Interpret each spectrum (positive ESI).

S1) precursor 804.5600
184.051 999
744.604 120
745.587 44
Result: Ion formula probably C46H79NO8P+. A better scan would help confirm this. Elutes at 16.5 min.

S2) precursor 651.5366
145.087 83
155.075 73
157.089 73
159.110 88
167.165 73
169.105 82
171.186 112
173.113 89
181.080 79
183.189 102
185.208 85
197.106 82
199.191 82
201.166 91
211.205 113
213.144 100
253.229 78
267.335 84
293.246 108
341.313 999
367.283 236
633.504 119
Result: Composition C43H71O4+; not identified further. A better scan would help confirm this. Elutes at 16.7 min.

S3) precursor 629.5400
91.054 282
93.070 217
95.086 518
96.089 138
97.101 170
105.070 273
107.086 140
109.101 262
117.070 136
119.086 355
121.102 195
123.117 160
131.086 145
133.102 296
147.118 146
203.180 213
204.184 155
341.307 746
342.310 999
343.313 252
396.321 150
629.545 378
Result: Low-mass fragments fit 147.118 C11H15+, 133.102 C10H13+, 131.086 C10H11+, 123.117 C9H15+, 121.102 C9H13+, 119.086 C9H11+, 117.070 C9H9+, 109.101 C8H13+, 107.086 C8H11+, 105.070 C8H9+, 97.101 C7H13+, 95.086 C7H11+, 93.070 C7H9+, 91.054 C7H7+. Elutes at 17.0 min.

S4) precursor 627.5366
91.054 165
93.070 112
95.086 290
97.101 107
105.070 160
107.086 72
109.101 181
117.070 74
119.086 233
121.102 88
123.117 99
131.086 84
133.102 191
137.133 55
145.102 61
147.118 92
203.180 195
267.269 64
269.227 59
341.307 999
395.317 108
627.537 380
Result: Ion formula probably C41H71O4+. Elutes at 17.0 min.
Fragment ions: m/z 91.054 C7H7+; m/z 93.070 C7H9+; m/z 95.086 C7H11+; m/z 97.101 C7H13+; m/z 105.070 C8H9+; m/z 107.086 C8H11+; m/z 109.101 C8H13+; m/z 117.070 C9H9+; m/z 119.086 C9H11+; m/z 121.102 C9H13+; m/z 123.117 C9H15+; m/z 131.086 C10H11+; m/z 133.102 C10H13+; m/z 137.133 C10H17+; m/z 145.102 C11H13+; m/z 147.118 C11H15+; m/z 203.180 C15H23+; m/z 267.269 C18H35O+; m/z 269.227 C20H29+; m/z 341.307 C21H41O3+; m/z 395.317 C24H43O4+; m/z 627.537 C41H71O4+ (precursor)

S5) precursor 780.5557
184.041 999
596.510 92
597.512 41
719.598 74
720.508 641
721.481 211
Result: Composition C44H79NO8P+; not identified further. Some main peaks are unassigned, so the spectrum may be mixed. Elutes at 17.0 min.

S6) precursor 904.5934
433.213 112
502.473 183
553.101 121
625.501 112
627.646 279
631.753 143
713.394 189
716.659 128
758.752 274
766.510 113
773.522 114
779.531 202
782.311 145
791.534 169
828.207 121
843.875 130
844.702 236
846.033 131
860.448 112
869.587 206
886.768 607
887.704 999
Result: Ion formula probably C47H87NO13P+. Elutes at 17.1 min.

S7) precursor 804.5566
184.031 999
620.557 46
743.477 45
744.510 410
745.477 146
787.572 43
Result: Tentatively the lipid PC 38:7 (C46H78NO8P, [M+H]+). A better scan would help confirm this. Elutes at 17.1 min.
Fragment ions: m/z 744.510 C44H73O7P+•

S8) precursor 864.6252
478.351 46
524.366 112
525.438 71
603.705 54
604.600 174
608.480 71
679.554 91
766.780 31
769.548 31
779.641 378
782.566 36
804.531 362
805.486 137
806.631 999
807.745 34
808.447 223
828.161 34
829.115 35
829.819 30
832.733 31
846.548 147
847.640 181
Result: Ion formula probably C46H90NO11S+. Elutes at 17.4 min.

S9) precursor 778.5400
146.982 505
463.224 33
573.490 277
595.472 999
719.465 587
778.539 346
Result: Ion formula probably C42H78NNaO8P+. Class: Glycerophospholipids. Elutes at 17.6 min.
Fragment ions: m/z 146.982 C2H5NaO4P+; m/z 719.465 C39H69NaO8P+ (C3H9N lost); m/z 778.539 C42H78NNaO8P+ (precursor)

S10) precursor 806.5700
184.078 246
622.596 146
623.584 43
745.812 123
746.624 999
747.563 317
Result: Ion formula probably C46H81NO8P+. Some main peaks are unassigned, so the spectrum may be mixed. Elutes at 17.7 min.

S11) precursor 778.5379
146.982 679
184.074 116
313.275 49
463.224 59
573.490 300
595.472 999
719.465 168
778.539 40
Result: Ion formula probably C42H78NNaO8P+. Class: Glycerophospholipids. Elutes at 17.9 min.
Fragment ions: m/z 146.982 C2H5NaO4P+; m/z 313.275 C19H37O3+; m/z 463.224 C23H37NaO6P+; m/z 719.465 C39H69NaO8P+ (C3H9N lost); m/z 778.539 C42H78NNaO8P+ (precursor)

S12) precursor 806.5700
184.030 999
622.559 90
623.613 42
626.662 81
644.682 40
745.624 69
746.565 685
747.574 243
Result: Ion formula probably C46H81NO8P+. Elutes at 18.0 min.
Fragment ions: m/z 184.030 C8H9O3P+•; m/z 622.559 C42H72NO2+; m/z 623.613 C44H79O+; m/z 746.565 C45H79O6P+•; m/z 747.574 C45H80O6P+ (CHNO2 lost)

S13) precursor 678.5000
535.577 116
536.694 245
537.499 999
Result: Ion formula probably C44H69ClNO2+. A better scan would help confirm this. Elutes at 18.1 min.

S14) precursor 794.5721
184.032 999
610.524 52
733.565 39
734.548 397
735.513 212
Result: C45H81NO8P+; most likely C45H80NO8P as [M+H]+. No structure assigned. Elutes at 18.1 min.
Fragment ions: m/z 610.524 C40H68NO3+; m/z 734.548 C43H77NO6P+ (C2H4O2 lost)

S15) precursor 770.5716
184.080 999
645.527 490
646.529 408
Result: Composition C43H81NO8P+; not identified further. A better scan would help confirm this. Elutes at 18.1 min.

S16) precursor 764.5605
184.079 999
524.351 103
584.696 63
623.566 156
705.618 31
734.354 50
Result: Ion formula probably C44H79NO7P+. Some main peaks are unassigned, so the spectrum may be mixed. Elutes at 18.4 min.

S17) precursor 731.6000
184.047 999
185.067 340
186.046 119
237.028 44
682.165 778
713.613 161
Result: Ion formula probably C41H82N2O6P+. What was isolated is the M+2 isotope of that ion. Elutes at 18.6 min.

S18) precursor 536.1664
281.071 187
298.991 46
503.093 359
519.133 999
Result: Reads as siloxane background ion. A better scan would help confirm this. Elutes at 18.7 min.

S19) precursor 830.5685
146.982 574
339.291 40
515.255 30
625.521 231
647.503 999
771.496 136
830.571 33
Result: C46H82NNaO8P+; most likely C46H82NO8P as [M+Na]+. No structure assigned. Class: Glycerophospholipids. Elutes at 18.8 min.
Fragment ions: m/z 146.982 C2H5NaO4P+; m/z 339.291 C21H39O3+; m/z 771.496 C43H73NaO8P+ (C3H9N lost); m/z 830.571 C46H82NNaO8P+ (precursor)

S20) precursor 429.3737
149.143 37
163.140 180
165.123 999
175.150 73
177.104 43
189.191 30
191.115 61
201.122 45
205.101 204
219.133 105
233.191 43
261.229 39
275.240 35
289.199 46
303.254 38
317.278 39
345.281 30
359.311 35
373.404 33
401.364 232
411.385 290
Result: Composition C29H49O2+; not identified further. A better scan would help confirm this. Some main peaks are unassigned, so the spectrum may be mixed. Elutes at 19.0 min.

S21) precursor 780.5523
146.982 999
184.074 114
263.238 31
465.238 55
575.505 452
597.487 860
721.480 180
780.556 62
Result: C42H80NNaO8P+; most likely C42H80NO8P as [M+Na]+. No structure assigned. Class: Glycerophospholipids. Elutes at 19.1 min.
Fragment ions: m/z 146.982 C2H5NaO4P+; m/z 465.238 C23H39NaO6P+; m/z 721.480 C39H71NaO8P+ (C3H9N lost); m/z 780.556 C42H80NNaO8P+ (precursor)

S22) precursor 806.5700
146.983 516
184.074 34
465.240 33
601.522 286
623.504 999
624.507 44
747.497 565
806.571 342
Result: Ion formula probably C44H82NNaO8P+. Class: Glycerophospholipids. Elutes at 19.1 min.
Fragment ions: m/z 146.983 C2H5NaO4P+; m/z 747.497 C41H73NaO8P+ (C3H9N lost); m/z 806.571 C44H82NNaO8P+ (precursor)

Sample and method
Acquired on: LTQ Velos ETD
Method: LC-MS/MS lipidomics, positive mode
Run type: pooled QC
Data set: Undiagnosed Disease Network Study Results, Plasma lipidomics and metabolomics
